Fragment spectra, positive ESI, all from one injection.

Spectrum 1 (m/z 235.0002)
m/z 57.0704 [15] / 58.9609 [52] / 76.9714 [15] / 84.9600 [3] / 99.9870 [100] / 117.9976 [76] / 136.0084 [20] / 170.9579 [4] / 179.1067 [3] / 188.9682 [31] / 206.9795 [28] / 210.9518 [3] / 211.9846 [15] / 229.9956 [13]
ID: Likely inorganic or metal-containing ion. (p = 0.80). Elutes at 481 s.

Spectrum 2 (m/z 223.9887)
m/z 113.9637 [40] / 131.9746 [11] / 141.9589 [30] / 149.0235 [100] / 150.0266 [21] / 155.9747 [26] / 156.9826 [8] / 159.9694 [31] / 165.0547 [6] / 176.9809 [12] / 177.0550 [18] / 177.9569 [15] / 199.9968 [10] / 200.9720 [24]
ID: Likely inorganic or metal-containing ion. (p = 0.80). Elutes at 483 s.

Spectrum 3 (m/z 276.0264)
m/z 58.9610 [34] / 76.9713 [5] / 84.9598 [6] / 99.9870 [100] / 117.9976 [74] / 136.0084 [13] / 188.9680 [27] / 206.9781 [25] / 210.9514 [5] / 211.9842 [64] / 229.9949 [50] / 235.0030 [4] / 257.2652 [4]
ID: Likely inorganic or metal-containing ion. (p = 0.80). Elutes at 478 s.

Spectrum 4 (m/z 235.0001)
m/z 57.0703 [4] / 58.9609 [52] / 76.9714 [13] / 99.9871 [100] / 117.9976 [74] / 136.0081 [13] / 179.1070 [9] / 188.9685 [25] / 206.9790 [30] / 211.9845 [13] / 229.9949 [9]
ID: Likely inorganic or metal-containing ion. (p = 0.80). Elutes at 453 s.

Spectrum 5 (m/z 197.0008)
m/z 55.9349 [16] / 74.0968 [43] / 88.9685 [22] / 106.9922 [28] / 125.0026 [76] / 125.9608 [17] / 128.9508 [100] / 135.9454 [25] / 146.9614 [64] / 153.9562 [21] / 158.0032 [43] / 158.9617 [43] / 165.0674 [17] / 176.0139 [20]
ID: Likely inorganic or metal-containing ion. (p = 0.80). Elutes at 466 s.

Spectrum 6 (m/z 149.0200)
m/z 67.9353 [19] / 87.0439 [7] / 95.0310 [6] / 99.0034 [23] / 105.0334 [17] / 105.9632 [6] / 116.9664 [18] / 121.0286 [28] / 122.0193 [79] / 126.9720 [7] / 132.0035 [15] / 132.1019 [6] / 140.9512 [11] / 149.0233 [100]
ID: Not annotated. Elutes at 479 s.

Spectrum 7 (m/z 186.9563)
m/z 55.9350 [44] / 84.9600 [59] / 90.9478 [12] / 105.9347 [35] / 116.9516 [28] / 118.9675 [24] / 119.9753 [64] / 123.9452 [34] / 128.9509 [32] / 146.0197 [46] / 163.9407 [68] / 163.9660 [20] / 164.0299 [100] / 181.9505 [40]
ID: Likely inorganic or metal-containing ion. (p = 0.80). Elutes at 475 s.

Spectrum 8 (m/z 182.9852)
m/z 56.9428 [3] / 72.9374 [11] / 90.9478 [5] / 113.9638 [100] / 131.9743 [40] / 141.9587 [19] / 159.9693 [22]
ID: Likely inorganic or metal-containing ion. (p = 0.80). Elutes at 441 s.

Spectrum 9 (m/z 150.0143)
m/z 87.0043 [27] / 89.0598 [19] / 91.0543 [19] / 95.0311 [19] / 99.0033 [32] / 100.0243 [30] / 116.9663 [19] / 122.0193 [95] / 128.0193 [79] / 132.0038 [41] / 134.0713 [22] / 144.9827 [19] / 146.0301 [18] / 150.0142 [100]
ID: Neutral losses: H2O to 132.0038, CO to 122.0193. Elutes at 438 s.

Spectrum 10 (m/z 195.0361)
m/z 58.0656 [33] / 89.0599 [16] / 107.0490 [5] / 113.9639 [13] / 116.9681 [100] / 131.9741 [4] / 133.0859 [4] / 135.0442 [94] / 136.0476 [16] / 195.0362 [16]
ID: Unassigned. Elutes at 497 s.

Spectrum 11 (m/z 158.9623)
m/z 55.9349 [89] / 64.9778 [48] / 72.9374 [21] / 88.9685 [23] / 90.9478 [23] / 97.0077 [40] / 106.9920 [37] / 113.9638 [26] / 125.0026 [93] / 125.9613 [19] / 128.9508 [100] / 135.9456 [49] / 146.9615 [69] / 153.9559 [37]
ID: Likely inorganic or metal-containing ion. (p = 0.80). Elutes at 480 s.

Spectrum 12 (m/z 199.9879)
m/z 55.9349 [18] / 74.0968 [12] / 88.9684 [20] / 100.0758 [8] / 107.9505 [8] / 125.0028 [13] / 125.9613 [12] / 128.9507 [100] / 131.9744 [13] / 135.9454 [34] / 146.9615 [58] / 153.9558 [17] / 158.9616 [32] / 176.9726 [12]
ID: Likely inorganic or metal-containing ion. (p = 0.80). Elutes at 449 s.

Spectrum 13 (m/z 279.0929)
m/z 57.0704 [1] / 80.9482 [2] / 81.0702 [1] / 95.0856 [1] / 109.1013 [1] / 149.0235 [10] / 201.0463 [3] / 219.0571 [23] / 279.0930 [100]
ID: Tentative composition C18H16OP+. Elutes at 477 s.

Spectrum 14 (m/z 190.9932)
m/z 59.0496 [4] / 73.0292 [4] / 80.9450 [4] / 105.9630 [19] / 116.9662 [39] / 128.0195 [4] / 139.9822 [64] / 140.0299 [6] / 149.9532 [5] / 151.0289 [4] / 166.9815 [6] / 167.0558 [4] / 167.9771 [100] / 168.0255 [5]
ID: Likely inorganic or metal-containing ion. (p = 0.80). Elutes at 448 s.

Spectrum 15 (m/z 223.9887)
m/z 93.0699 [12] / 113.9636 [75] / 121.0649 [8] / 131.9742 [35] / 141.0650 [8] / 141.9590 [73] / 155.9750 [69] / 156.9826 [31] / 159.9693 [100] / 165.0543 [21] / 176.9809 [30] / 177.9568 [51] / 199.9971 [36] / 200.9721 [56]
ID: Likely inorganic or metal-containing ion. (p = 0.80). Elutes at 438 s.

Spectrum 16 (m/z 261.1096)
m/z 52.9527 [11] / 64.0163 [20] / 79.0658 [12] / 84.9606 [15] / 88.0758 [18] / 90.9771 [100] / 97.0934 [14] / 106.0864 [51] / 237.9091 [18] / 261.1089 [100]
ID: Tentative composition C13H18NaO4+. This spectrum alone may not be enough to confirm it. Elutes at 438 s.

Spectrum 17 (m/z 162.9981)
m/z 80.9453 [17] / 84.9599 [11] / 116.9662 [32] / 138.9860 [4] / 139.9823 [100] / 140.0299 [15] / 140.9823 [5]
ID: Likely inorganic or metal-containing ion. (p = 0.80). Elutes at 459 s.

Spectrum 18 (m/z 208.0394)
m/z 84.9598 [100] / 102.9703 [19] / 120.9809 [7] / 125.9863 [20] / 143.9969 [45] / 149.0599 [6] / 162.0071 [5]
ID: Probably not a sample metabolite as such: calcium adduct ion, CaC7H10N3O2+. (p = 0.80). Elutes at 474 s.

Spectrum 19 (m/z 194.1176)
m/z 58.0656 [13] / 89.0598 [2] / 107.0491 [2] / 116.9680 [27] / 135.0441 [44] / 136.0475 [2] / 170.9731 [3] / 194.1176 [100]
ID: Tentatively (4-carboxyphenyl)methyl-trimethylazanium, C[N+](C)(C)Cc1ccc(C(=O)O)cc1 or a related isomer (C11H16NO2, [M]+). (p = 0.51). Elutes at 451 s.
Peak formulas, by exact mass: 58.0656 = C3H8N+; 107.0491 = C7H7O+ (C4H9NO lost); 135.0441 = C8H7O2+ (C3H9N lost); 194.1176 = C11H16NO2+ (precursor)
Chance of each structure for C11H16NO2 [M]+: (4-carboxyphenyl)methyl-trimethylazanium, C[N+](C)(C)Cc1ccc(C(=O)O)cc1 33%; (3-carboxyphenyl)methyl-trimethylazanium, C[N+](C)(C)Cc1cccc(C(=O)O)c1 6%; something else 61%

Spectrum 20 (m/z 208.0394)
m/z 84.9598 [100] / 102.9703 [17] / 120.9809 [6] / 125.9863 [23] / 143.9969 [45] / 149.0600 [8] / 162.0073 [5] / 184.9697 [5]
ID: Probably not a sample metabolite as such: calcium adduct ion, CaC7H10N3O2+. (p = 0.80). Elutes at 443 s.

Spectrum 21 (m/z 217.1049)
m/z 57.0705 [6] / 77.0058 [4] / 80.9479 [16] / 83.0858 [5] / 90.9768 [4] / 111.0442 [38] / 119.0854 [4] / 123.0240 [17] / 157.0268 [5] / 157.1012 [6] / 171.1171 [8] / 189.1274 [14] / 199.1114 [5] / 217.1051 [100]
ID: Unassigned. Elutes at 490 s.

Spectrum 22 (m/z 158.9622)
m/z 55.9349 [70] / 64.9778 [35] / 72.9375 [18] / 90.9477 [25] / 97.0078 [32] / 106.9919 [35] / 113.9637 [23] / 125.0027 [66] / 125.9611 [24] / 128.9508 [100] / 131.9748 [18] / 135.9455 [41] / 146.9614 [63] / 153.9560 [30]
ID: Likely inorganic or metal-containing ion. (p = 0.80). Elutes at 458 s.

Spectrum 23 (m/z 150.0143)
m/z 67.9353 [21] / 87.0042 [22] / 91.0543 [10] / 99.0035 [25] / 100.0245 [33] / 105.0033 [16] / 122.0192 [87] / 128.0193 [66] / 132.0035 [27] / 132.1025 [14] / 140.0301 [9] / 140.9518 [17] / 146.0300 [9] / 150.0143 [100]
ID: Neutral losses: H2O to 132.0035, CO to 122.0192. Elutes at 470 s.

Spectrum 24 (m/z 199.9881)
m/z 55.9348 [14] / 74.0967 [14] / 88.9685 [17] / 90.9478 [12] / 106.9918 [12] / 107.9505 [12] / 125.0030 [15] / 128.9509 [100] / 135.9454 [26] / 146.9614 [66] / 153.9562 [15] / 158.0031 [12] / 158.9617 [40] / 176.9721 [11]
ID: Likely inorganic or metal-containing ion. (p = 0.80). Elutes at 485 s.

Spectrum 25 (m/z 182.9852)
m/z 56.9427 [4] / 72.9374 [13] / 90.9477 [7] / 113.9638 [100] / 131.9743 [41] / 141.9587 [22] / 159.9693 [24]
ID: Likely inorganic or metal-containing ion. (p = 0.80). Elutes at 462 s.

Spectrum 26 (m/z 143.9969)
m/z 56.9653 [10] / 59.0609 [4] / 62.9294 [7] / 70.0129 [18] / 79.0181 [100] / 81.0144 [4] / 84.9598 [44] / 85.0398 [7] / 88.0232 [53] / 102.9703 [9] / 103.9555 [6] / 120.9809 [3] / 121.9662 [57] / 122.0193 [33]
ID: Unassigned. Elutes at 463 s.

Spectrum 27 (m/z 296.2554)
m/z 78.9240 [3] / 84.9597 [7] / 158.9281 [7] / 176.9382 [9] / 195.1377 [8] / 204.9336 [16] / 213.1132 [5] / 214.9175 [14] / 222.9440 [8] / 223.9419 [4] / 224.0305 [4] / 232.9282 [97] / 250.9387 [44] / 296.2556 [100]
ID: Likely inorganic or metal-containing ion. (p = 0.80). Elutes at 445 s.

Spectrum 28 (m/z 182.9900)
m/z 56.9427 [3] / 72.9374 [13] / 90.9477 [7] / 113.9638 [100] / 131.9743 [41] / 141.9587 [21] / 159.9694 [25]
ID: Likely inorganic or metal-containing ion. (p = 0.80). Elutes at 493 s.

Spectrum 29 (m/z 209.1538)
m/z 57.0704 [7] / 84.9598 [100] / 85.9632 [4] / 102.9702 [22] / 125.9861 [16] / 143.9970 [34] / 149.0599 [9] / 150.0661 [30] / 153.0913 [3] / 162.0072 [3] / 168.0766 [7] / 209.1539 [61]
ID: Tentative composition C13H21O2+. This spectrum alone may not be enough to confirm it. Some main peaks are unassigned, so the spectrum may be mixed. Elutes at 480 s.

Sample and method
MS platform: Q-Exactive plus
This injection: run type: blank
Data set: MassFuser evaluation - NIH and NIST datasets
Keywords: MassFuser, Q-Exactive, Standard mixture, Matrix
